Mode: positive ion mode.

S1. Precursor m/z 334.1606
60.045	38	C2H6NO+
70.065	10	C4H8N+
84.081	16	C5H10N+
85.029	46	C4H5O2+
86.097	88	C5H12N+
87.056	12	C3H7N2O+
115.050	27	C4H7N2O2+
129.103	9	C6H13N2O+
131.082	8	C5H11N2O2+
132.102	16	C6H14NO2+
137.060	53	C8H9O2+
157.061	100	C6H9N2O3+
173.081	10	C8H13O4+
175.071	50	C6H11N2O4+
201.123	10	C9H17N2O3+
202.070	12	C8H12NO5+
203.067	43	C7H11N2O5+
207.942	9
Tentatively Ser-Asp-Leu, CC(C)CC(NC(=O)C(CC(=O)O)NC(=O)C(N)CO)C(=O)O or a related isomer (C13H23N3O7, [M+H]+). Likely class: Polypeptides. (p = 0.51). RT = 0.5 min.
Structure candidates for C13H23N3O7 [M+H]+, most likely first: Ser-Asp-Leu, CC(C)CC(NC(=O)C(CC(=O)O)NC(=O)C(N)CO)C(=O)O (0.22); Ser-Asp-Ile, CCC(C)C(NC(=O)C(CC(=O)O)NC(=O)C(N)CO)C(=O)O (0.08); none of these (0.70)

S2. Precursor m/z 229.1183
69.070	6	C5H9+
70.065	100	C4H8N+
84.081	11	C5H10N+
86.097	43	C5H12N+
110.024	22	C5H4NO2+
127.032	20
136.932	11
141.102	19	C7H13N2O+ (loss of C3H4O3)
149.012	13
154.942	27
155.118	6	C8H15N2O+ (loss of C2H2O3)
166.087	26	C9H12NO2+ (loss of CH5NO2)
172.952	63
183.113	6	C9H15N2O2+ (loss of CH2O2)
186.106	12
187.916	10
190.963	7
201.123	12	C9H17N2O3+ (loss of CO)
Tentative composition C10H17N2O4+. A better scan would help confirm this. (p = 0.78). RT = 0.5 min

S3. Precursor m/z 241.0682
63.963	2
74.024	7
83.061	12
112.037	20
120.012	17
122.027	7
151.983	21
153.052	16	C6H10NaO3+ (loss of C3H4O3)
159.065	38	C7H11O4+ (loss of C2H3NaO2)
181.047	100	C7H10NaO4+ (loss of C2H4O2)
224.090	19
241.068	59	C9H14NaO6+ (precursor)
Likely triacetin, CC(=O)OCC(COC(C)=O)OC(C)=O (C9H14O6, [M+Na]+). (p = 0.85). RT = 0.6 min.
Structure candidates for C9H14O6 [M+Na]+, most likely first: triacetin, CC(=O)OCC(COC(C)=O)OC(C)=O (0.85); none of these (0.15)

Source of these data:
Source: Mus musculus
Instrument: Q Exactive
Study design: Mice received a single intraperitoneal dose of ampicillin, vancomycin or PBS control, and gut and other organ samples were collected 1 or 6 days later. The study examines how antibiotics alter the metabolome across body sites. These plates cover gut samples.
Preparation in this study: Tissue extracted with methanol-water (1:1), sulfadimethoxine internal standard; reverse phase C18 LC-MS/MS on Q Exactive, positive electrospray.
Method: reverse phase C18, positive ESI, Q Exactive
Material: jejunum
Extract: methanol-water (1:1)
Dataset: ABX 3D Mouse Plates 1-16
Tags: 3DMouse
Accession: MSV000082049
